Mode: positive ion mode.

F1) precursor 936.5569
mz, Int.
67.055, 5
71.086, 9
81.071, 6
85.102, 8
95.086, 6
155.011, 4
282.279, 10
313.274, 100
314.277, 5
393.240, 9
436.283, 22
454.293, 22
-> Low-mass fragments fit 95.086 C7H11+, 85.102 C6H13+. CE 27.5.

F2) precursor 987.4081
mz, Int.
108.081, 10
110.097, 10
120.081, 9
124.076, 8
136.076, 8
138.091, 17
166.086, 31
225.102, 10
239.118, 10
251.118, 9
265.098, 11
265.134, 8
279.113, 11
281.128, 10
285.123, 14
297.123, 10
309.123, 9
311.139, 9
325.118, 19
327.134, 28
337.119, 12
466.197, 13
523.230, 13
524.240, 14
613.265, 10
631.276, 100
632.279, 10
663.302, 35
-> Neutral losses: C12H20O10 to 663.302. Low-mass fragments fit 138.091 C8H12NO+, 136.076 C8H10NO+, 124.076 C7H10NO+, 120.081 C8H10N+, 110.097 C7H12N+, 108.081 C7H10N+. CE 27.5.

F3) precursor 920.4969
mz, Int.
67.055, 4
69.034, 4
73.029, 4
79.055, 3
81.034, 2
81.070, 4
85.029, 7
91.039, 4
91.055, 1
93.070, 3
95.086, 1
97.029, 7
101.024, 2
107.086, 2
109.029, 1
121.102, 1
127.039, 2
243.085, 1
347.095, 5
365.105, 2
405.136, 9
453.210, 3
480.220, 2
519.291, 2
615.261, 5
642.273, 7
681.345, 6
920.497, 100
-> Low-mass fragments fit 127.039 C6H7O3+, 121.102 C9H13+, 109.029 C6H5O2+, 107.086 C8H11+, 101.024 C4H5O3+, 97.029 C5H5O2+, 95.086 C7H11+, 93.070 C7H9+, 91.055 C7H7+, 91.039 C3H7O3+, 85.029 C4H5O2+, 81.070 C6H9+, 81.034 C5H5O+, 79.055 C6H7+. Possible markers: 91.055 (benzyl or tropylium). CE 27.5.

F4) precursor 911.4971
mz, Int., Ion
67.055, 3, C5H7+
69.034, 4, C4H5O+
69.071, 1, C5H9+
73.029, 4, C3H5O2+
79.055, 1, C6H7+
81.034, 2, C5H5O+
81.071, 5, C6H9+
85.029, 6, C4H5O2+
91.040, 3, C3H7O3+
91.055, 1, C7H7+
95.086, 3, C7H11+
97.029, 7, C5H5O2+
99.045, 1, C5H7O2+
101.024, 3, C4H5O3+
121.102, 1, C9H13+
123.117, 1, C9H15+
127.040, 2, C6H7O3+
147.117, 3, C11H15+
203.054, 2, C6H12NaO6+
347.095, 5, C12H20NaO10+
365.105, 2, C12H22NaO11+
405.136, 4, 
469.204, 10, C21H34NaO10+
521.309, 4, C27H46NaO8+
631.256, 8, 
683.361, 6, C33H56NaO13+
749.442, 2, 
911.497, 100, precursor
-> Likely formula C45H76O17 ([M+Na]+, ion C45H76NaO17+). (p = 0.77). CE 27.5.

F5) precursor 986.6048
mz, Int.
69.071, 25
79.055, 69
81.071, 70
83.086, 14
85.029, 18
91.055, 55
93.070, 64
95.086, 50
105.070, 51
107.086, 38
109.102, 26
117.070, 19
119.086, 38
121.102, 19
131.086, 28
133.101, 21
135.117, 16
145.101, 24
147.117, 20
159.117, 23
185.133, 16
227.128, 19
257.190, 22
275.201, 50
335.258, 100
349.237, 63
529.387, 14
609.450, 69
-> Low-mass fragments fit 159.117 C12H15+, 147.117 C11H15+, 145.101 C11H13+, 135.117 C10H15+, 133.101 C10H13+, 131.086 C10H11+, 121.102 C9H13+, 119.086 C9H11+, 117.070 C9H9+, 109.102 C8H13+, 107.086 C8H11+, 105.070 C8H9+, 95.086 C7H11+, 93.070 C7H9+, 91.055 C7H7+, 85.029 C4H5O2+, 83.086 C6H11+, 81.071 C6H9+. Possible markers: 91.055 (benzyl or tropylium). CE 27.5.

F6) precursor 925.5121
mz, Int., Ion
67.055, 2, C5H7+
69.034, 4, C4H5O+
71.050, 2, C4H7O+
73.029, 3, C3H5O2+
79.055, 2, C6H7+
81.034, 1, C5H5O+
81.071, 3, C6H9+
85.029, 5, C4H5O2+
91.040, 3, C3H7O3+
91.055, 2, C7H7+
93.071, 2, C7H9+
97.029, 5, C5H5O2+
99.045, 1, C5H7O2+
101.024, 1, C4H5O3+
107.086, 1, C8H11+
127.040, 2, C6H7O3+
133.101, 1, C10H13+
243.086, 1, 
267.158, 1, C13H24NaO4+
347.095, 3, C12H20NaO10+
365.107, 2, C12H22NaO11+
405.136, 7, 
485.236, 3, C22H38NaO10+
519.292, 2, 
647.287, 8, 
681.345, 5, 
763.460, 1, C40H68NaO12+ (C6H10O5 lost)
925.513, 100, precursor
-> Ion formula probably C46H78NaO17+. (p = 0.56). CE 27.5.

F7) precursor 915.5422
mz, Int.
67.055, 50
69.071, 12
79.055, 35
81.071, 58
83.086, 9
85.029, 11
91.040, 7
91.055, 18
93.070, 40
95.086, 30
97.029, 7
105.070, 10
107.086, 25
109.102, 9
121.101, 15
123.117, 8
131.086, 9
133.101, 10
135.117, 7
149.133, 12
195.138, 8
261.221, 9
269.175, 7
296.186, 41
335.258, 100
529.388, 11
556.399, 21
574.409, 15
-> Low-mass fragments fit 149.133 C11H17+, 135.117 C10H15+, 133.101 C10H13+, 131.086 C10H11+, 123.117 C9H15+, 121.101 C9H13+, 109.102 C8H13+, 107.086 C8H11+, 105.070 C8H9+, 97.029 C5H5O2+, 95.086 C7H11+, 93.070 C7H9+, 91.055 C7H7+, 91.040 C3H7O3+, 85.029 C4H5O2+, 83.086 C6H11+, 81.071 C6H9+, 79.055 C6H7+. Possible markers: 91.055 (benzyl or tropylium). CE 27.5.

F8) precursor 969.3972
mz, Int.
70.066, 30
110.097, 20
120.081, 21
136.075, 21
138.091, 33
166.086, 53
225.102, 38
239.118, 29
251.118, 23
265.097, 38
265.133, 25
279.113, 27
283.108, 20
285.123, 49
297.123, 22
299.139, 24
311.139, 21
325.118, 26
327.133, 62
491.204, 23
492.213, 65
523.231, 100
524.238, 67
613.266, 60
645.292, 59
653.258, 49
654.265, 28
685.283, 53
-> Neutral losses: C12H20O10 to 645.292. Low-mass fragments fit 138.091 C8H12NO+, 120.081 C8H10N+, 110.097 C7H12N+. Possible markers: 120.081 (phenylalanine immonium). CE 27.5.

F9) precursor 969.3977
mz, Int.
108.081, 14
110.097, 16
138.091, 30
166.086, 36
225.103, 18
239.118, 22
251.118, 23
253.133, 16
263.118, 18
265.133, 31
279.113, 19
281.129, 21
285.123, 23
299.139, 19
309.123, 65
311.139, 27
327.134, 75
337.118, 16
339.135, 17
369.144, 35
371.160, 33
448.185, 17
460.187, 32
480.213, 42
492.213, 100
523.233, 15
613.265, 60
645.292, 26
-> Neutral losses: C12H20O10 to 645.292. Low-mass fragments fit 138.091 C8H12NO+, 110.097 C7H12N+, 108.081 C7H10N+. CE 27.5.
